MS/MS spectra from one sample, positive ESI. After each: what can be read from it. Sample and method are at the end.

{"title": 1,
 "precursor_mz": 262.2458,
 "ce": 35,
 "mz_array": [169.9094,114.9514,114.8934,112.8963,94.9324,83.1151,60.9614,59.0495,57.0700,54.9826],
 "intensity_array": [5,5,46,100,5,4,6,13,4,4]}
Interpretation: Composition C15H33O3+; not identified further. What was isolated is the M+1 isotope of that ion. The spectrum may be mixed. tR 22.1 min.

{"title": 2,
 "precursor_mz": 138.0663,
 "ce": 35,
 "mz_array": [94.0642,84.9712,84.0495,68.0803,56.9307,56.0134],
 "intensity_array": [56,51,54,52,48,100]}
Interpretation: Ion formula probably C6H8N3O+. Much of the strong signal is not assigned to this ion. tR 22.2 min.

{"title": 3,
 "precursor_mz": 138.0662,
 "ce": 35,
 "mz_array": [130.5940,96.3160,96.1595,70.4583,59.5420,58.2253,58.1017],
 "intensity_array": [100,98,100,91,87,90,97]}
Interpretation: Ion formula probably C6H8N3O+. A better scan would help confirm this. Much of the strong signal is not assigned to this ion. tR 22.1 min.

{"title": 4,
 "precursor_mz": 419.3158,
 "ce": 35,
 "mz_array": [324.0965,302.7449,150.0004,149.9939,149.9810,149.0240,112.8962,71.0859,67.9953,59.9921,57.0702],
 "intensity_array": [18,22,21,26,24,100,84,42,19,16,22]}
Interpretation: Ion formula probably C26H43O4+. A better scan would help confirm this. Much of the strong signal is not assigned to this ion. tR 22.2 min.

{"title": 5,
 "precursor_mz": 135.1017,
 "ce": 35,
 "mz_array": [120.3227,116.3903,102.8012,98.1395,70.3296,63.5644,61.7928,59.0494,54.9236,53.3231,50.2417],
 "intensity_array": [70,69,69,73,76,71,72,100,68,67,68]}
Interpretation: Composition C6H15O3+; not identified further. A better scan would help confirm this. Much of the strong signal is not assigned to this ion. tR 22.1 min.

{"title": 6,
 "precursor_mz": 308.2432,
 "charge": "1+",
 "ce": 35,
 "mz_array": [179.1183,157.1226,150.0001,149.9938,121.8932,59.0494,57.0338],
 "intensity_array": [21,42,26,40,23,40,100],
 "label": ["","C9H17O2+","","","","C3H7O+","C3H5O+"]}
Interpretation: C15H34NO5+; most likely C15H30O5 as [M+NH4]+. No structure assigned. tR 22.1 min.
Candidates for C15H30O5 [M+NH4]+, with the chance of each: C=CCOCC(C)OCC(C)OCC(C)OCC(C)O, p=11%; 2-[2-[2-(2-prop-2-enoxypropoxy)propoxy]propoxy]propan-1-ol, C=CCOC(C)COC(C)COC(C)COC(C)CO, p=5%; something else, p=84%

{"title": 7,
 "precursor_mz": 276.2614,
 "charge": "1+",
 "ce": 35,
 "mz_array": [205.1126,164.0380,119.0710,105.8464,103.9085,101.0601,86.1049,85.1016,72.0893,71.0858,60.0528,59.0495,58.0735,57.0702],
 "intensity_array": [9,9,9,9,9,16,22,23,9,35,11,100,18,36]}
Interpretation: C16H35O3+; most likely C16H34O3 as [M+H]+. No structure assigned. What was isolated is the M+1 isotope of that ion. tR 22.1 min.

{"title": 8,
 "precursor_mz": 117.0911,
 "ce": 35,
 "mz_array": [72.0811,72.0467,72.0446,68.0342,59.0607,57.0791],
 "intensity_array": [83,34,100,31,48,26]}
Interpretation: Ion formula probably C6H13O2+. Much of the strong signal is not assigned to this ion. tR 22.1 min.

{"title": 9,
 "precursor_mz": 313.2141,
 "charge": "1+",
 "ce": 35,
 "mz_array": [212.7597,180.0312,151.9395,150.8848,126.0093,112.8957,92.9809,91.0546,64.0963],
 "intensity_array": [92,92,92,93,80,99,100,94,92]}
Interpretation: Composition C16H34KO3+; not identified further. Another ion of the same compound would help confirm this. Much of the strong signal is not assigned to this ion. tR 22.1 min.

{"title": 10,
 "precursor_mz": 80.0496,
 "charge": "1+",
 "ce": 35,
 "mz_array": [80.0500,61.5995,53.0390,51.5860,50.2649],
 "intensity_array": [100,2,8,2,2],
 "label": ["C5H6N+ precursor","","C4H5+","",""]}
Interpretation: Composition C5H6N+; not identified further. A better scan would help confirm this. tR 22.1 min.

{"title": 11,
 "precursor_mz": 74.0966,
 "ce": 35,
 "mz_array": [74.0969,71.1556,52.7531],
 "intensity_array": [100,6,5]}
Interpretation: Composition C4H12N+; not identified further. A better scan would help confirm this. tR 22.1 min.

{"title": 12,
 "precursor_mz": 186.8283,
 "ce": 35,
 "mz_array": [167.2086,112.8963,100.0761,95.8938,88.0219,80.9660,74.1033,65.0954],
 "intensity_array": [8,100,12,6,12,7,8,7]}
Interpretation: Reads as inorganic or metal-containing ion. A better scan would help confirm this. tR 22.1 min.

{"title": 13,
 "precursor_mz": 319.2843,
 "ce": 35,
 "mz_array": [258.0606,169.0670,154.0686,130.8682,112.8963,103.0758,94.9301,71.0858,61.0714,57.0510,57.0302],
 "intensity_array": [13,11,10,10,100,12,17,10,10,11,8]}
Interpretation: Formula: undetermined. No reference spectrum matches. tR 22.1 min.

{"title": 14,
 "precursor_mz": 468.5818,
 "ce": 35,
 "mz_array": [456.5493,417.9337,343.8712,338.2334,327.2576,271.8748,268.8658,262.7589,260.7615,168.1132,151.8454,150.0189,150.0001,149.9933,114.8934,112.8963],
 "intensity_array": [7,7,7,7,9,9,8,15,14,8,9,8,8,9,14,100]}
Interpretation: Reads as inorganic or metal-containing ion. tR 22.2 min.

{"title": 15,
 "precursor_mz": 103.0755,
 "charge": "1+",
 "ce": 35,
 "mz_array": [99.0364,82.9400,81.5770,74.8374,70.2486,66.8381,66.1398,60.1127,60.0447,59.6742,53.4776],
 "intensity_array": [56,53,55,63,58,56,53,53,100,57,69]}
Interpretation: C5H11O2+; most likely C5H10O2 as [M+H]+. No structure assigned. Much of the strong signal is not assigned to this ion. tR 22.1 min.

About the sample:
Organism: Vibrio cholerae
Mass spectrometer: Thermo Fusion Orbitrap
Study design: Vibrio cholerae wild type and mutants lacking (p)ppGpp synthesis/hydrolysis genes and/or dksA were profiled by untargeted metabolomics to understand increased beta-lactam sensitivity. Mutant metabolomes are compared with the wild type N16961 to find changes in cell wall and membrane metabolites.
Material: bacterial cells
Method: hilic pos
Strain: N16961 background
Sample: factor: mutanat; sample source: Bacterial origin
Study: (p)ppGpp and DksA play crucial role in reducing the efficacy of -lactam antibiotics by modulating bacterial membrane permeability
